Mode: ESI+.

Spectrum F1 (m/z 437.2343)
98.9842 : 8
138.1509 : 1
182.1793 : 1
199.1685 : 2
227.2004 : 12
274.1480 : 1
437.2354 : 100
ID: Likely Nonaethylene glycol, OCCOCCOCCOCCOCCOCCOCCOCCOCCO (C18H38O10, [M+Na]+). Another ion of the same compound would help confirm this. RT 540 s.
Fragment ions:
- 199.1685 = C12H23O2+
- 227.2004 = C14H27O2+
- 437.2354 = C18H38NaO10+ (precursor)

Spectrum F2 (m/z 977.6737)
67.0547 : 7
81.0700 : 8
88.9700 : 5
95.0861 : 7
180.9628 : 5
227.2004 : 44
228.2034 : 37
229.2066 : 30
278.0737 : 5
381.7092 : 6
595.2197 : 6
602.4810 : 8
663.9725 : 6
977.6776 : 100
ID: Tentatively CCCCCCCCCCCC(=O)OCCOCCOCCOCCOCCOCCOCCOCCOCCOCCOCCOCCOCCOC(=O)CCCCCCCCCCC or a related isomer (C50H98O16, [M+Na]+). RT 548 s.

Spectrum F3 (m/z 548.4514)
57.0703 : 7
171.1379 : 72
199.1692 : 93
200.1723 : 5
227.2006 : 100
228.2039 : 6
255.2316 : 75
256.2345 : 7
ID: Ion formula probably C30H62NO7+. Likely class: Fatty Acyls. RT 550 s.
Fragment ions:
- 57.0703 = C4H9+
- 171.1379 = C10H19O2+
- 199.1692 = C12H23O2+
- 227.2006 = C14H27O2+
- 255.2316 = C16H31O2+

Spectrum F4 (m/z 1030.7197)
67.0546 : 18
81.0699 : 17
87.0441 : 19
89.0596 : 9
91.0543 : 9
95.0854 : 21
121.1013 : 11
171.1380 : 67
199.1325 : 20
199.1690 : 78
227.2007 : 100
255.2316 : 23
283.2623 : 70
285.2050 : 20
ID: Small ions: 171.1380 C10H19O2+, 121.1013 C9H13+, 95.0854 C7H11+, 91.0543 C7H7+, 89.0596 C4H9O2+, 87.0441 C4H7O2+, 81.0699 C6H9+, 67.0546 C5H7+. Formula: undetermined. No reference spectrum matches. RT 543 s.

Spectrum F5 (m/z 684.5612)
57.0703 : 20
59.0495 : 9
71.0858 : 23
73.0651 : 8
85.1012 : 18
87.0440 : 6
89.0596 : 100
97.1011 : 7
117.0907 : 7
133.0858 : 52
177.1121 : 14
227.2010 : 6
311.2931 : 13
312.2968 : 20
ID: Tentatively CCCCCCCCCCCCCCCCCCOCCOCCOCCOCCOCCOCCOCCOCCOCCO or a related isomer (C36H74O10, [M+NH4]+). Likely class: Organooxygen compounds. RT 531 s.
Fragment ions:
- 57.0703 = C4H9+
- 59.0495 = C3H7O+
- 71.0858 = C5H11+
- 73.0651 = C4H9O+
- 85.1012 = C6H13+
- 87.0440 = C4H7O2+
- 97.1011 = C7H13+
- 117.0907 = C6H13O2+
- 227.2010 = C14H27O2+
- 311.2931 = C20H39O2+
Candidates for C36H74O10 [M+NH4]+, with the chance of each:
- CCCCCCCCCCCCCCCCCCOCCOCCOCCOCCOCCOCCOCCOCCOCCO (54%)
- none of these (46%)

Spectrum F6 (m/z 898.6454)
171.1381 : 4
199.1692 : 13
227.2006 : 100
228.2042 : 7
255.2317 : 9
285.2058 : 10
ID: Ion formula probably C46H92NO15+. RT 547 s.
Fragment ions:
- 171.1381 = C10H19O2+
- 199.1692 = C12H23O2+
- 227.2006 = C14H27O2+
- 255.2317 = C16H31O2+
- 285.2058 = C16H29O4+

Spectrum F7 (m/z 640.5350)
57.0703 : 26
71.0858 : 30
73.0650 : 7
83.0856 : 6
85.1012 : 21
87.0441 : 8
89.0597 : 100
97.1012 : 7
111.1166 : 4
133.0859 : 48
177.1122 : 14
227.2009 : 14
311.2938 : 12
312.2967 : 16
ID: Tentatively CCCCCCCCCCCCCCCCCCOCCOCCOCCOCCOCCOCCOCCOCCO or a related isomer (C34H70O9, [M+NH4]+). RT 533 s.
Fragment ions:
- 57.0703 = C4H9+
- 71.0858 = C5H11+
- 73.0650 = C4H9O+
- 83.0856 = C6H11+
- 85.1012 = C6H13+
- 87.0441 = C4H7O2+
- 97.1012 = C7H13+
- 111.1166 = C8H15+
- 227.2009 = C14H27O2+
- 311.2938 = C20H39O2+
Candidates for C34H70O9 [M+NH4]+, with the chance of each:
- CCCCCCCCCCCCCCCCCCOCCOCCOCCOCCOCCOCCOCCOCCO (53%)
- none of these (47%)

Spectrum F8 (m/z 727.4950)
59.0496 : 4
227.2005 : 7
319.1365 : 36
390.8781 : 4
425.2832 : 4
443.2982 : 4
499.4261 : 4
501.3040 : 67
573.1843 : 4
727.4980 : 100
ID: Small ions: 59.0496 C3H7O+. Tentative formulas, best first: C35H71N2O13+ (score 0.11, explains 75%). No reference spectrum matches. RT 554 s.

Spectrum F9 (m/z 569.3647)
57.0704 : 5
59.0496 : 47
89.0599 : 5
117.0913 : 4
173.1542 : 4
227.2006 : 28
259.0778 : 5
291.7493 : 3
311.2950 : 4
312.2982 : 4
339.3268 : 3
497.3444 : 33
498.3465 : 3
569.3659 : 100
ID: Small ions: 173.1542 C10H21O2+, 117.0913 C6H13O2+, 89.0599 C4H9O2+, 59.0496 C3H7O+, 57.0704 C4H9+. Tentative formulas, best first: C29H54NaO9+ (score 0.34, explains 88%); C26H53N2O11+ (score 0.15, explains 88%). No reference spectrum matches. RT 529 s.

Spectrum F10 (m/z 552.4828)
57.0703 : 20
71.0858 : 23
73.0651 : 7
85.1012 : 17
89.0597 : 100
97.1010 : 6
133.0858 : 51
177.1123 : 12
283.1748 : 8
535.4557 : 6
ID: Tentatively CCCCCCCCCCCCCCCCCCOCCOCCOCCOCCOCCOCCO or a related isomer (C30H62O7, [M+NH4]+). Likely class: Organooxygen compounds. RT 536 s.
Fragment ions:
- 57.0703 = C4H9+
- 71.0858 = C5H11+
- 73.0651 = C4H9O+
- 85.1012 = C6H13+
- 97.1010 = C7H13+
- 283.1748 = C12H27O7+
- 535.4557 = C30H63O7+ (NH3 lost)
Candidates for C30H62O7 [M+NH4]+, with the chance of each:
- CCCCCCCCCCCCCCCCCCOCCOCCOCCOCCOCCOCCO (67%)
- none of these (33%)

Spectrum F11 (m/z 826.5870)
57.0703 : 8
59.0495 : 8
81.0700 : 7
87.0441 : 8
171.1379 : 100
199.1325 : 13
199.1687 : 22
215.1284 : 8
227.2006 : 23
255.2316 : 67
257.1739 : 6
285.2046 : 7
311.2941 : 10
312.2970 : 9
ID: Small ions: 87.0441 C4H7O2+, 81.0700 C6H9+, 59.0495 C3H7O+, 57.0703 C4H9+. Formula: undetermined. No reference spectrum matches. RT 530 s.

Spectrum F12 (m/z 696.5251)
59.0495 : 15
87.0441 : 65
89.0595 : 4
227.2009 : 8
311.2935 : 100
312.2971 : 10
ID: Tentatively CCCCCCCCCCCCCCCCCC(=O)OCCOCCOCCOCCOCCOCCOCCOCCOC(C)=O or a related isomer (C36H70O11, [M+NH4]+). RT 532 s.
Fragment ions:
- 59.0495 = C3H7O+
- 87.0441 = C4H7O2+
- 89.0595 = C4H9O2+
- 227.2009 = C14H27O2+
- 311.2935 = C20H39O2+
Candidates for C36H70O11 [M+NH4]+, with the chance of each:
- CCCCCCCCCCCCCCCCCC(=O)OCCOCCOCCOCCOCCOCCOCCOCCOC(C)=O (34%)
- CCCCCCCCCCCCCCCCCC(=O)OCCOCCOCCOCCOCCOCCOCCOCCC(=O)OC (27%)
- none of these (39%)

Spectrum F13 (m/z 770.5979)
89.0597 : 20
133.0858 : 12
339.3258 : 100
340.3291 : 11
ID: C40H84NO12+; most likely C40H80O12 as [M+NH4]+. No structure assigned. RT 539 s.
Fragment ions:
- 89.0597 = C4H9O2+
- 339.3258 = C22H43O2+
Candidates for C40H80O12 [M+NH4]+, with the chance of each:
- CCCCCCCCCCCCCCCCCCCC(=O)OCCOCCOCCOCCOCCOCCOCCOCCOCCOCCO (in silico) (14%)
- CCCCCCCCC=CCCCCCCCCOCCOCCOCCOCCOCCOCCOCCOCCOCCOCCOCCO (in silico) (3%)
- none of these (83%)

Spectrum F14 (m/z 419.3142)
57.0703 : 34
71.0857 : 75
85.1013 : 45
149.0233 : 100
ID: Tentative formulas, best first: C26H43O4+ (score 0.89, explains 81%). Under C26H43O4+: main product ions: 149.0233 C8H5O3+, 85.1013 C6H13+, 71.0857 C5H11+, 57.0703 C4H9+. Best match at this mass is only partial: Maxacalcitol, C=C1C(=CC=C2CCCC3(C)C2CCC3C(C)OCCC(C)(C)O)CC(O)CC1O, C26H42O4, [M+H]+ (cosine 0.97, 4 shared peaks). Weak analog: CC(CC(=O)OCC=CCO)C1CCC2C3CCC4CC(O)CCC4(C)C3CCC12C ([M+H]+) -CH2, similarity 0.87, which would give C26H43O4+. RT 549 s.

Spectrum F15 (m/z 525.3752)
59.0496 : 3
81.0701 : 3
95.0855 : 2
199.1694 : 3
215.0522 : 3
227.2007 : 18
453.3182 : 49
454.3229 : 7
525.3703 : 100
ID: Small ions: 81.0701 C6H9+, 59.0496 C3H7O+. Tentative formulas, best first: C28H54NaO7+ (score 0.34, explains 63%). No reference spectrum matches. RT 528 s.

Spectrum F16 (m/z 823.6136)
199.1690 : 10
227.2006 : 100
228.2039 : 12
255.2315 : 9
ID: Ion formula probably C44H87O13+. Another ion of the same compound would help confirm this. RT 554 s.
Fragment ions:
- 199.1690 = C12H23O2+
- 227.2006 = C14H27O2+
- 255.2315 = C16H31O2+

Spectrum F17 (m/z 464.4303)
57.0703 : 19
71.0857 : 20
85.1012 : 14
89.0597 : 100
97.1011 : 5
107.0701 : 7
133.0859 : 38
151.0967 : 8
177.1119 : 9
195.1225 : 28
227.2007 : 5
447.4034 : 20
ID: Tentatively 2-[2-[2-(2-octadecoxyethoxy)ethoxy]ethoxy]ethanol, CCCCCCCCCCCCCCCCCCOCCOCCOCCOCCO or a related isomer (C26H54O5, [M+NH4]+). RT 539 s.
Fragment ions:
- 57.0703 = C4H9+
- 71.0857 = C5H11+
- 85.1012 = C6H13+
- 97.1011 = C7H13+
- 107.0701 = C4H11O3+
- 151.0967 = C6H15O4+
- 195.1225 = C8H19O5+
- 227.2007 = C14H27O2+
- 447.4034 = C26H55O5+ (NH3 lost)
Candidates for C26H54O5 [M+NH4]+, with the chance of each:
- 2-[2-[2-(2-octadecoxyethoxy)ethoxy]ethoxy]ethanol, CCCCCCCCCCCCCCCCCCOCCOCCOCCOCCO (68%)
- none of these (32%)

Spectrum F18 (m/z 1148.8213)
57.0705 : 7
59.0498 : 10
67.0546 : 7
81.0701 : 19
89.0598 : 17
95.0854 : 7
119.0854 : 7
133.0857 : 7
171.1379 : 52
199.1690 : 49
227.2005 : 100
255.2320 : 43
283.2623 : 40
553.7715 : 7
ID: Small ions: 119.0854 C9H11+, 95.0854 C7H11+, 89.0598 C4H9O2+, 81.0701 C6H9+, 67.0546 C5H7+, 59.0498 C3H7O+, 57.0705 C4H9+. Possible markers: 89.0598 (polyethylene glycol unit). Formula: undetermined. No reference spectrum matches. RT 541 s.

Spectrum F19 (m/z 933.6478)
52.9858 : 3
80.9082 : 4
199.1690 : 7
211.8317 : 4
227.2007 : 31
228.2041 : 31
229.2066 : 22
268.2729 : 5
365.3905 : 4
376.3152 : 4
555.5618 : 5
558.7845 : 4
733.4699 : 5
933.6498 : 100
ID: Ion formula probably C48H94NaO15+. A better scan would help confirm this. RT 550 s.

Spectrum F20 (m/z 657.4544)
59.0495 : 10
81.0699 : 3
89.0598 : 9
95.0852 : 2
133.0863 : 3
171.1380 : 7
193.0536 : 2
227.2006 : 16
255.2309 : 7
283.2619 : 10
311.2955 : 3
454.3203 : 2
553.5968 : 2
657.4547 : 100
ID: Small ions: 171.1380 C10H19O2+, 95.0852 C7H11+, 89.0598 C4H9O2+, 81.0699 C6H9+, 59.0495 C3H7O+. Possible markers: 89.0598 (polyethylene glycol unit). Tentative formulas, best first: C36H65O10+ (score 0.19, explains 81%). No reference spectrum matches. RT 533 s.

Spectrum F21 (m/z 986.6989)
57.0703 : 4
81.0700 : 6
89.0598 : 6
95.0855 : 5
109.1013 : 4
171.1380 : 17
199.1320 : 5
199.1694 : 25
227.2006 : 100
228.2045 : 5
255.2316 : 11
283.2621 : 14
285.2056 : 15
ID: Small ions: 171.1380 C10H19O2+, 89.0598 C4H9O2+, 81.0700 C6H9+. Formula: undetermined. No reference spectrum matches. RT 544 s.

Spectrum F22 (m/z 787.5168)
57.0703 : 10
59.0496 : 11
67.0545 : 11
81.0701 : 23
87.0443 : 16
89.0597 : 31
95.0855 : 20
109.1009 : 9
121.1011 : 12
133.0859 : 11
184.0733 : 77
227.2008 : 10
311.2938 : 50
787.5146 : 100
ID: Small ions: 121.1011 C9H13+, 109.1009 C8H13+, 95.0855 C7H11+, 89.0597 C4H9O2+, 87.0443 C4H7O2+, 81.0701 C6H9+, 67.0545 C5H7+, 59.0496 C3H7O+, 57.0703 C4H9+. Possible markers: 89.0597 (polyethylene glycol unit). Formula: undetermined. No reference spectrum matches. RT 530 s.

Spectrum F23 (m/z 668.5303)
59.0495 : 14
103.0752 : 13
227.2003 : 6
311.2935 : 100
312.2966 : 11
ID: Likely CCCCCCCCCCCCCCCCCC(=O)OCCOCCOCCOCCOCCOCCOCCOCCOC or a close isomer (C35H70O10, [M+NH4]+). RT 533 s.
Fragment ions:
- 59.0495 = C3H7O+
- 103.0752 = C5H11O2+
- 227.2003 = C14H27O2+
- 311.2935 = C20H39O2+
Candidates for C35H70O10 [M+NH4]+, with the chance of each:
- CCCCCCCCCCCCCCCCCC(=O)OCCOCCOCCOCCOCCOCCOCCOCCOC (70%)
- none of these (30%)

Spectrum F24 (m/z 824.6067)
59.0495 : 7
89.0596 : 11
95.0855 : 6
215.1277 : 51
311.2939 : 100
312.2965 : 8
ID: Small ions: 95.0855 C7H11+, 89.0596 C4H9O2+, 59.0495 C3H7O+. Formula: undetermined. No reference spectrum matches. RT 532 s.

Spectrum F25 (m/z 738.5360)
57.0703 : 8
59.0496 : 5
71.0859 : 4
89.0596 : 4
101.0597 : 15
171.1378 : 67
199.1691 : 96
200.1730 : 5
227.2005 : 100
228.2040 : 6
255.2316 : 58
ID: Ion formula probably C38H76NO12+. RT 532 s.
Fragment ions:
- 57.0703 = C4H9+
- 59.0496 = C3H7O+
- 71.0859 = C5H11+
- 89.0596 = C4H9O2+
- 101.0597 = C5H9O2+
- 171.1378 = C10H19O2+
- 199.1691 = C12H23O2+
- 227.2005 = C14H27O2+
- 255.2316 = C16H31O2+

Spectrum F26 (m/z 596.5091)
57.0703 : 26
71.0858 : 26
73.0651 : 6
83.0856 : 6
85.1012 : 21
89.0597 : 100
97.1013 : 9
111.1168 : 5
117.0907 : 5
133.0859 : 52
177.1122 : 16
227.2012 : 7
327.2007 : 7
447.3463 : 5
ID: Tentatively CCCCCCCCCCCCCCCCCCOCCOCCOCCOCCOCCOCCOCCO or a related isomer (C32H66O8, [M+NH4]+). RT 534 s.
Fragment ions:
- 57.0703 = C4H9+
- 71.0858 = C5H11+
- 73.0651 = C4H9O+
- 83.0856 = C6H11+
- 85.1012 = C6H13+
- 97.1013 = C7H13+
- 111.1168 = C8H15+
- 117.0907 = C6H13O2+
- 227.2012 = C14H27O2+
- 327.2007 = C14H31O8+
Candidates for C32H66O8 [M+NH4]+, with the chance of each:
- CCCCCCCCCCCCCCCCCCOCCOCCOCCOCCOCCOCCOCCO (51%)
- none of these (49%)

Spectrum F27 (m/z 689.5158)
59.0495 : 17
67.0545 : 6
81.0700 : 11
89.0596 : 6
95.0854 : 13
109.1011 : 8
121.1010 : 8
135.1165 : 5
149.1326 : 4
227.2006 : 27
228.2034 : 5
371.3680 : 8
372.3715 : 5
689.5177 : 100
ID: Tentatively CCCCCCCCCCCCOCC(C)OCC(C)OCC(C)OCC(C)OCC(C)OCC(C)OCCOCCOCCO or a related isomer (C36H74O10, [M+Na]+). Likely class: Organooxygen compounds. Another ion of the same compound would help confirm this. RT 530 s.
Fragment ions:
- 59.0495 = C3H7O+
- 67.0545 = C5H7+
- 81.0700 = C6H9+
- 95.0854 = C7H11+
- 109.1011 = C8H13+
- 121.1010 = C9H13+
- 135.1165 = C10H15+
- 149.1326 = C11H17+
- 227.2006 = C14H27O2+
- 371.3680 = C27H47+
- 689.5177 = C36H74NaO10+ (precursor)

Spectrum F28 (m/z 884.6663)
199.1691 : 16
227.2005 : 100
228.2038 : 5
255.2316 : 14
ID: C46H94NO14+; most likely C46H90O14 as [M+NH4]+. No structure assigned. RT 552 s.
Fragment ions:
- 199.1691 = C12H23O2+
- 227.2005 = C14H27O2+
- 255.2316 = C16H31O2+
Candidates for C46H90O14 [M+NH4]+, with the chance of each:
- CCCCCCCCCCCC(=O)OCCOCCOCCOCCOCCOCCOCCOCCOCCOCCOCCOC(=O)CCCCCCCCCCC (30%)
- CCCCCCCCCCCCCC(=O)OCCOCCOCCOCCOCCOCCOCCOCCOCCOCCOCCOC(=O)CCCCCCCCC (in silico) (8%)
- none of these (62%)

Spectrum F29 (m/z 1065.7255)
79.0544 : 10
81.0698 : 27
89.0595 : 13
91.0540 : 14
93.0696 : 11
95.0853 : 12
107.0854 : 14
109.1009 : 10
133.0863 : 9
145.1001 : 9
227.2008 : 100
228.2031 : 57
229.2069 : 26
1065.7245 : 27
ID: C54H106NaO18+; most likely C54H106O18 as [M+Na]+. No structure assigned. Another ion of the same compound would help confirm this. RT 544 s.
Fragment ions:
- 79.0544 = C6H7+
- 81.0698 = C6H9+
- 89.0595 = C4H9O2+
- 91.0540 = C7H7+
- 93.0696 = C7H9+
- 95.0853 = C7H11+
- 107.0854 = C8H11+
- 109.1009 = C8H13+
- 227.2008 = C14H27O2+
- 1065.7245 = C54H106NaO18+ (precursor)

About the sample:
Organism or sample type: Homo sapiens
Instrument: Q Exactive
Study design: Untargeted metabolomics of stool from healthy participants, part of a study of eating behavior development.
Sample metadata: clinical group: healthy; extract: ethanol-water (9:1); material: stool; method: C18 RP-UHPLC, Q Exactive, positive mode
Data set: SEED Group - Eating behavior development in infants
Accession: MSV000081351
